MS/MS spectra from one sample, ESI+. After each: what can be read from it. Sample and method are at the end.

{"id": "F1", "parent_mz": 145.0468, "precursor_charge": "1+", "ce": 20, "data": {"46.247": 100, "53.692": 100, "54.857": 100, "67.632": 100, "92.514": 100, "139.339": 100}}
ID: Tentative composition C6H9O4+. This scan alone may not settle the call. Some main peaks are unassigned, so the spectrum may be mixed. RT 242 s.

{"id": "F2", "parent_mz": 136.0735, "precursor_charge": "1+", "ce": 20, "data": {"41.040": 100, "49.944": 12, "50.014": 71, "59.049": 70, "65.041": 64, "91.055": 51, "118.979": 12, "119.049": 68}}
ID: The ion is C8H10NO+. This scan alone may not settle the call. RT 245 s.

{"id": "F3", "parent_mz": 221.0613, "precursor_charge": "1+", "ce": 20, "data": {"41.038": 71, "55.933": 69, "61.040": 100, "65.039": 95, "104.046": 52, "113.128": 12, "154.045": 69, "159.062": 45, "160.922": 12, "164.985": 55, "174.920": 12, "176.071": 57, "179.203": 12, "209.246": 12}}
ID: Tentative composition C7H10N4NaO3+. This ion alone may not settle the call. RT 240 s.

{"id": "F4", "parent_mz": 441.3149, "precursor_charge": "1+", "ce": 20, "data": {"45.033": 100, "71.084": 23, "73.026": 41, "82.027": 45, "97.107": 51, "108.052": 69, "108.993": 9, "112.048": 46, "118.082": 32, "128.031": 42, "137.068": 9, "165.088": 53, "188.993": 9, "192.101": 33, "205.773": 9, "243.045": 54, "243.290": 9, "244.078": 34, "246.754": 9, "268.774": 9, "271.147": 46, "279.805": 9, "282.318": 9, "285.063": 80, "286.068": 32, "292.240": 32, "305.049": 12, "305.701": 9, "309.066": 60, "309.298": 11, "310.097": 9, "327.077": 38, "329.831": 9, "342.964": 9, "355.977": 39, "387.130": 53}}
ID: Small ions: 112.048 C4H6N3O+, 71.084 C5H11+, 45.033 C2H5O+. The spectrum may be mixed. RT 240 s.

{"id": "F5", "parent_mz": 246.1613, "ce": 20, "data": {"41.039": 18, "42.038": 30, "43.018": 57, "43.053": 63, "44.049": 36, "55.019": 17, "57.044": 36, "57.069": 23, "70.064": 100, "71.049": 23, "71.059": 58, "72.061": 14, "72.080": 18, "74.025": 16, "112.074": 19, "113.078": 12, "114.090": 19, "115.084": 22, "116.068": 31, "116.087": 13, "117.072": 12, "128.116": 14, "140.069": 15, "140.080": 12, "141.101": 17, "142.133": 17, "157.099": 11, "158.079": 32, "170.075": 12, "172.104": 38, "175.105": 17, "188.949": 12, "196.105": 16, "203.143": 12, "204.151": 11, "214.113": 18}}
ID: Precursor loses C2H2O to 204.151. Small ions: 71.059 C3H7N2+, 70.064 C4H8N+, 43.053 C3H7+. Candidate ion formulas, none certain: C11H24N3OS+ (score 0.10, explains 75%). RT 243 s.

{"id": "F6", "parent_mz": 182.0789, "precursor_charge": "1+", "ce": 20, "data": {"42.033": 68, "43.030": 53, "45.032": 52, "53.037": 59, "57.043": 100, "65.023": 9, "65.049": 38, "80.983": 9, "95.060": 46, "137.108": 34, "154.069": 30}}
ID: Precursor loses C5H7NO3 to 53.037. Tentative composition C9H12NO3+. This scan alone may not settle the call. Some main peaks are unassigned, so the spectrum may be mixed. RT 239 s.

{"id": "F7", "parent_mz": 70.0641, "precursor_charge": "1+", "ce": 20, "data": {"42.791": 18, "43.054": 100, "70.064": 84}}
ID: Precursor loses HCN to 43.054. Tentative composition C4H8N+. This scan alone may not settle the call. RT 240 s.

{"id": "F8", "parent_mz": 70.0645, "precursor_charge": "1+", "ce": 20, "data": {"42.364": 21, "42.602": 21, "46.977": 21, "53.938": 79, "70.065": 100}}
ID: Tentative composition C4H8N+. This scan alone may not settle the call. Some main peaks are unassigned, so the spectrum may be mixed. RT 243 s.

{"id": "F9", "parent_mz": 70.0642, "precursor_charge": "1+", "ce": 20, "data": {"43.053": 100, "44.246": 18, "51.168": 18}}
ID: Precursor loses HCN to 43.053. Tentative composition C4H8N+. This scan alone may not settle the call. RT 245 s.

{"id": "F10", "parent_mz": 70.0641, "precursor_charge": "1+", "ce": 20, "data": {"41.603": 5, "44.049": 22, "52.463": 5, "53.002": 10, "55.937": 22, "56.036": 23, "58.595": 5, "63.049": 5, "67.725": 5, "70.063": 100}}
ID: Tentative composition C4H8N+. This scan alone may not settle the call. RT 243 s.

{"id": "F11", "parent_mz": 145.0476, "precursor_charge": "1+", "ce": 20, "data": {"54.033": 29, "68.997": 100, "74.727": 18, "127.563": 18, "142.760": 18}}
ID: Tentative composition C6H9O4+. This scan alone may not settle the call. RT 241 s.

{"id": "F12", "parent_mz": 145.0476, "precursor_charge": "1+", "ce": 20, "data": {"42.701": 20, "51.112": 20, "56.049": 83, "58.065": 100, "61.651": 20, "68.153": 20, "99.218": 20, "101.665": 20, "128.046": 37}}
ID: Tentative composition C6H9O4+. This scan alone may not settle the call. Some main peaks are unassigned, so the spectrum may be mixed. RT 243 s.

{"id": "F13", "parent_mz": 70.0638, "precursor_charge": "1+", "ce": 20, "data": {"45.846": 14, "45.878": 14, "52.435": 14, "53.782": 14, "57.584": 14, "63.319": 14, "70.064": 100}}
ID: Tentative composition C4H8N+. This scan alone may not settle the call. RT 244 s.

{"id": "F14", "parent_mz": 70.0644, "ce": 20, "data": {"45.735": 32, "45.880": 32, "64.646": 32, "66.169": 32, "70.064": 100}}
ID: Tentative composition C4H8N+. This scan alone may not settle the call. Some main peaks are unassigned, so the spectrum may be mixed. RT 244 s.

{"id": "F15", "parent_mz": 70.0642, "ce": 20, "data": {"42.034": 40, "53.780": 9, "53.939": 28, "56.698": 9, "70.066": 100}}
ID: Tentative composition C4H8N+. This scan alone may not settle the call. RT 242 s.

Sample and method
Organism or sample type: Homo sapiens
Acquired on: Bruker TIMS tof MS
Extract: FASP filtrate
Material: urine
Run details: sample source: Urine; factor: Metabolite peak Area
Project: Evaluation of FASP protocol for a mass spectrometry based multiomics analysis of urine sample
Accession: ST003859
